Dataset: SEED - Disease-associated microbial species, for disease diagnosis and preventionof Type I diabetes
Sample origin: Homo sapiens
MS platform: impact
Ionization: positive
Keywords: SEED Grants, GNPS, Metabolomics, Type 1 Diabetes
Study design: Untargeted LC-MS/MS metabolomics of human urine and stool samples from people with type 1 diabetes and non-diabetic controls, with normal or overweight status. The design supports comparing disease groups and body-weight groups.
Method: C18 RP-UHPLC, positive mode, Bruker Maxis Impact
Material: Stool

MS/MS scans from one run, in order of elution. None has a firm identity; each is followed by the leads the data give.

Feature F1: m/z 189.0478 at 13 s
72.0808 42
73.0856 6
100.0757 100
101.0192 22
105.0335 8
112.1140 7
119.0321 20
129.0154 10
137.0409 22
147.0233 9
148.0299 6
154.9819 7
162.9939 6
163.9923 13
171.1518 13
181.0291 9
Not annotated.

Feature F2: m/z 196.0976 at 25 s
94.0663 10 C6H8N+
96.0444 100 C5H6NO+
108.0443 9 C6H6NO+ (loss of C4H8O2)
121.0746 10
122.0615 9 C7H8NO+ (loss of C3H6O2)
126.0558 11 C6H8NO2+ (loss of C4H6O)
133.0773 9
134.0603 9 C8H8NO+ (loss of C2H6O2)
136.0761 11 C8H10NO+ (loss of C2H4O2)
148.0764 32 C9H10NO+ (loss of CH4O2)
149.1085 9
150.0924 15 C9H12NO+ (loss of CH2O2)
151.1231 9
161.1098 9
168.1028 10 C9H14NO2+ (loss of CO)
179.1191 9
191.0234 10
196.0979 16 C10H14NO3+ (precursor)
Likely formula C10H13NO3 ([M+H]+, ion C10H14NO3+).

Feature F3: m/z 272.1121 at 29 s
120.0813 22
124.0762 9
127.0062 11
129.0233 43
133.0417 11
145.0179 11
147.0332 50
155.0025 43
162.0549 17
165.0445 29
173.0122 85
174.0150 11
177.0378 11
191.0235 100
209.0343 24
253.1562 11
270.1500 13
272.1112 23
Formula candidates: C12H18NO6+ (59% of fragment height).

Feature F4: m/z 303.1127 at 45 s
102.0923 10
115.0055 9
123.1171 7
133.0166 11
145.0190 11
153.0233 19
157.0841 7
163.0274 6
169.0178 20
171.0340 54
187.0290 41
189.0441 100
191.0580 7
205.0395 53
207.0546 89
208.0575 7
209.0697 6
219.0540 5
Formula candidates: C16H16FN2O3+ (97% of fragment height); C11H19N4O4S+ (100% of fragment height). If right, neutral C16H15FN2O3, [M+H]+.

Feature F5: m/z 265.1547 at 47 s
105.0361 6
115.0756 6 C6H11O2+
123.0916 14 C7H11N2+
136.0797 4
144.0812 5 C10H10N+
146.0616 4 C9H8NO+
153.0272 6
163.0889 8
164.0687 4
165.1028 92 C9H13N2O+
166.1027 7
171.0327 7
189.0441 8
205.0376 6
207.0560 8
215.0216 5
263.1398 8
265.1558 100 C14H21N2O3+ (precursor)
Ion formula probably C14H21N2O3+.

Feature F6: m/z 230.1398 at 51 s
70.0649 5 C4H8N+
86.0968 8 C5H12N+
105.0339 13 C7H5O+
116.0713 9 C5H10NO2+
118.0474 8
127.0516 7
138.0935 4
149.0606 7 C9H9O2+ (loss of C2H11NO2)
166.1227 46 C10H16NO+ (loss of CH2O2 + H2O)
167.0728 9
167.1293 4
184.1339 100 C10H18NO2+ (loss of CH2O2)
185.1372 7
189.0427 9
205.0376 5
207.0554 9
217.0766 6
230.1394 8 C11H20NO4+ (precursor)
Likely formula C11H19NO4 ([M+H]+, ion C11H20NO4+). Likely class: Carboxylic acids and derivatives.

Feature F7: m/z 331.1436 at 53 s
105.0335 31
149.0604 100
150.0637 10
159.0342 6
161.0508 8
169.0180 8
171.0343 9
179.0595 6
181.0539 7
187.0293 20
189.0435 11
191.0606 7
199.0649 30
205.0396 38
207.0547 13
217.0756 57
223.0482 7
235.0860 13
Probably not a sample metabolite as such: calcium adduct ion, CaC14H27O6+.

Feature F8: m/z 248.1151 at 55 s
118.0467 4
130.0675 6
158.0607 7
171.0873 7 C6H11N4O2+ (loss of C5H3N)
173.0511 4
189.0999 6
199.0658 7
202.0737 36 C9H8N5O+ (loss of C2H6O)
203.0773 8
214.0717 11 C10H8N5O+ (loss of CH6O)
215.0814 57
216.0873 11
217.0960 42
218.0792 9
218.1042 17 C10H12N5O+ (loss of CH2O)
230.1045 66 C11H12N5O+ (loss of H2O)
231.1101 8
248.1150 100 C11H14N5O2+ (precursor)
Ion formula probably C11H14N5O2+. A better scan would help confirm this.
Candidates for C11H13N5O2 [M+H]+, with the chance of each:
11% CC(CO)c1cn2c3nc[nH]c3c(=O)n(C)c2n1 (in silico)
89% something else

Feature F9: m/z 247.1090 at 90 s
118.0641 11 C8H8N+
129.0708 21 C10H9+
130.0663 14 C9H8N+
139.0376 14 C7H7O3+
144.0443 14 C9H6NO+
144.0807 15 C10H10N+
156.0814 100 C11H10N+ (loss of C2H5NO3)
162.0562 74 C9H8NO2+ (loss of C4H7NO)
170.0623 14
192.0327 21
201.0472 13
202.0205 17
208.0285 11
210.0443 16
217.0782 24
220.0289 16
228.0574 26
238.0401 39
Likely formula C13H14N2O3 ([M+H]+, ion C13H15N2O3+).
Candidates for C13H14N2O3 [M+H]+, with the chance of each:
7% O=C(O)C1Cc2c([nH]c3ccccc23)C(CO)N1
4% NC1CCc2cccc3c2N(C1=O)C(C(=O)O)C3
89% something else

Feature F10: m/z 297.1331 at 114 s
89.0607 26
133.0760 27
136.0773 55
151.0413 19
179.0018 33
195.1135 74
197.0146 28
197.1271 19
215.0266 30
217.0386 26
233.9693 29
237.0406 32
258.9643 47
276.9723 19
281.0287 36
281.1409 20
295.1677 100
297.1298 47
Small ions: 89.0607 C4H9O2+. Possible markers: 89.0607 (polyethylene glycol unit).

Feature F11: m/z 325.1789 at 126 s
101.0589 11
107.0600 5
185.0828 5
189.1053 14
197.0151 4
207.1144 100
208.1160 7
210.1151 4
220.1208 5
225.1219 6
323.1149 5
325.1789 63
Formula candidates: C16H25N2O5+ (63% of fragment height).

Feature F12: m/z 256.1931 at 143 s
94.0664 5 C6H8N+
96.0806 6 C6H10N+
108.0814 5 C7H10N+
121.0745 4
134.0948 4 C9H12N+
146.0601 5
163.0760 4
181.0524 4
191.1577 10
219.1522 27
220.1715 37 C14H22NO+ (loss of 2 H2O)
221.1773 6
234.9534 14
237.1626 20
238.1832 73 C14H24NO2+ (loss of H2O)
239.1879 8
252.9660 6
256.1939 100 C14H26NO3+ (precursor)
Likely formula C14H25NO3 ([M+H]+, ion C14H26NO3+). A better scan would help confirm this.

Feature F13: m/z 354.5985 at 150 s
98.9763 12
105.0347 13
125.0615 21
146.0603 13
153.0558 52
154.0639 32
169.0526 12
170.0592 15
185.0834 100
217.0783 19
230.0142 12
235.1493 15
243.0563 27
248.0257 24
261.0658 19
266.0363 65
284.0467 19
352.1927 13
Small ions: 125.0615 C7H9O2+.

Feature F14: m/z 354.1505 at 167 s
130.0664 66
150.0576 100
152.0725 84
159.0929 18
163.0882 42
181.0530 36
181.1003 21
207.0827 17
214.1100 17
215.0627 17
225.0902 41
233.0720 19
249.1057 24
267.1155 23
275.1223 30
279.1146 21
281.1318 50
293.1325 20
No confident match or formula.

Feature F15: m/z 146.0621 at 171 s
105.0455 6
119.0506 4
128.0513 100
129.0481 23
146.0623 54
Losses from the precursor: H2O to 128.0513. Formula candidates: C6H12NOS+ (49% of fragment height).
